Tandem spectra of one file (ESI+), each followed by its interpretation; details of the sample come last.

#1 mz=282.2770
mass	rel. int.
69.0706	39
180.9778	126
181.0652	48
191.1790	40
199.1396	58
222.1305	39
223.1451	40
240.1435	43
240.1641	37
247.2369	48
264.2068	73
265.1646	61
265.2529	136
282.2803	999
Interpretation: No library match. No confident formula. Low-mass fragments fit 69.0706 C5H9+. Observed at 2.7 min.

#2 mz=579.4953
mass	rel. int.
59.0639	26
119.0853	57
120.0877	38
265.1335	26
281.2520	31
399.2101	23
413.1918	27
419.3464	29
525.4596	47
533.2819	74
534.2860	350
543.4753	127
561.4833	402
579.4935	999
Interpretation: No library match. No confident formula. Precursor loses 2 H2O to 543.4753. Low-mass fragments fit 119.0853 C9H11+. Observed at 2.8 min.

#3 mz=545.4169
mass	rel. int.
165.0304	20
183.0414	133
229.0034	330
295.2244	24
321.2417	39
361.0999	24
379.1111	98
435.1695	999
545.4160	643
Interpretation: Tentative composition C32H58NaO5+. Another ion of the same compound would help confirm this. Some main peaks are unassigned, so the spectrum may be mixed. Observed at 2.9 min.

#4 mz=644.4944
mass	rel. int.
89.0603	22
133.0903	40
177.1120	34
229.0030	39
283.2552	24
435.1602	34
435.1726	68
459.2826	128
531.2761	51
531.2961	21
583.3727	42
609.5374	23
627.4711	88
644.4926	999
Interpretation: Tentatively CCCCCCCCCCCCOCCOCCOCCOCCOCCOCCOCCOCCOCCOCCO or a related isomer (C32H66O11, [M+NH4]+). Observed at 3.0 min.

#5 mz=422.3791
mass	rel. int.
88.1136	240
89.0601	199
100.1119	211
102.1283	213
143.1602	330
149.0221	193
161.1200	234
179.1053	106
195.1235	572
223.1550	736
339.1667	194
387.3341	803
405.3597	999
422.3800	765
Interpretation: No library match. No confident formula. Low-mass fragments fit 102.1283 C6H16N+, 100.1119 C6H14N+, 89.0601 C4H9O2+. Possible markers: 89.0601 (polyethylene glycol unit). Observed at 3.1 min.

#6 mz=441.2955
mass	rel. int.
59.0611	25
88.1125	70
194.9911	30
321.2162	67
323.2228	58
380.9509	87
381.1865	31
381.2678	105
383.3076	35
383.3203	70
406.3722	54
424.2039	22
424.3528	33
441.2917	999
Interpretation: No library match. No confident formula. Low-mass fragments fit 88.1125 C5H14N+, 59.0611 C2H7N2+. Observed at 3.4 min.

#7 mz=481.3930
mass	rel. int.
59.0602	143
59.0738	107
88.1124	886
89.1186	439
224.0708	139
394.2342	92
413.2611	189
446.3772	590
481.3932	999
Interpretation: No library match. No confident formula. Low-mass fragments fit 88.1124 C5H14N+, 59.0602 C2H7N2+. Observed at 3.9 min.

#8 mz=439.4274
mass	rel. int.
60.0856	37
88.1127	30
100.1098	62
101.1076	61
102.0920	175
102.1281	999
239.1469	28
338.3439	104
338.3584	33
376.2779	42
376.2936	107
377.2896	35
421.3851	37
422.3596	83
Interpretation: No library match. Tentative formulas, best first: C27H55N2O2+ (43% of fragment height). Low-mass fragments fit 102.1281 C6H16N+, 102.0920 C5H12NO+, 101.1076 C5H13N2+. Observed at 4.5 min.

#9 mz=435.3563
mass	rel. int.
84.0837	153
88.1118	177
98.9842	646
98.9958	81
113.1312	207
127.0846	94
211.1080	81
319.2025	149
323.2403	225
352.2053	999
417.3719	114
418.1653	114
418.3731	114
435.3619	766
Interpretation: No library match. No confident formula. Low-mass fragments fit 88.1118 C5H14N+. Observed at 5.5 min.

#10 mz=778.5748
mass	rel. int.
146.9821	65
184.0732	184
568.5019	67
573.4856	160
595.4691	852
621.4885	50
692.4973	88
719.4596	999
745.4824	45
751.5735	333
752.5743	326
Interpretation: Tentative composition C45H81NO7P+. The call may need more than this one scan. Observed at 6.0 min.

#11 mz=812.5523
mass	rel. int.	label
184.0732	539
185.0764	74
186.0780	52
341.3055	84	C21H41O3+
627.5334	999
753.4825	113	C43H71NaO7P+
795.5786	22
Interpretation: A weak lead: PC O-38:7, C46H80NO7P, [M+Na]+. Another ion of the same compound would help confirm this. Observed at 6.4 min.

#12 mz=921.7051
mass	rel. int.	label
184.0703	183
810.5856	63
820.6050	99
820.6287	191	C51H85N2O4P+•
834.5450	21
834.5990	999	C48H85NO8P+
838.6068	143
903.6650	67
Interpretation: Tentative composition C53H98N2O8P+. Observed at 6.7 min.

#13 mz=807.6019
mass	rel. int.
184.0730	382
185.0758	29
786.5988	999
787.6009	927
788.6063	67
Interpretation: Tentative composition C46H84N2O7P+. Another ion of the same compound would help confirm this. Some main peaks are unassigned, so the spectrum may be mixed. Observed at 6.8 min.

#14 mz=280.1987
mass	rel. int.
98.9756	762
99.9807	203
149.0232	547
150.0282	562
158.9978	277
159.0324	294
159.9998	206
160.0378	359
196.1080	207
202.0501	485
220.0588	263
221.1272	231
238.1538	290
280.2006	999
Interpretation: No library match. No confident formula. Observed at 7.5 min.

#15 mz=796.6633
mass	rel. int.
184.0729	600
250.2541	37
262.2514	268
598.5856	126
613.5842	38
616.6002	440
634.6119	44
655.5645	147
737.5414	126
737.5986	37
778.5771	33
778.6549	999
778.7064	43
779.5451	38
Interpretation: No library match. No confident formula. Precursor loses H2O to 778.6549, C6H12O6 to 616.6002. Observed at 7.8 min.

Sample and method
Organism: Homo sapiens
Study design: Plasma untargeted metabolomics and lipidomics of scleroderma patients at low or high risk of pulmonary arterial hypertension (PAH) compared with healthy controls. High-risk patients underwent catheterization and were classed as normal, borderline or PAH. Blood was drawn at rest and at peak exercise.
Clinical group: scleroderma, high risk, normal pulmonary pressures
Material: plasma
Method: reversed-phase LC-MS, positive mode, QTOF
Treatment: peak exercise
Dataset: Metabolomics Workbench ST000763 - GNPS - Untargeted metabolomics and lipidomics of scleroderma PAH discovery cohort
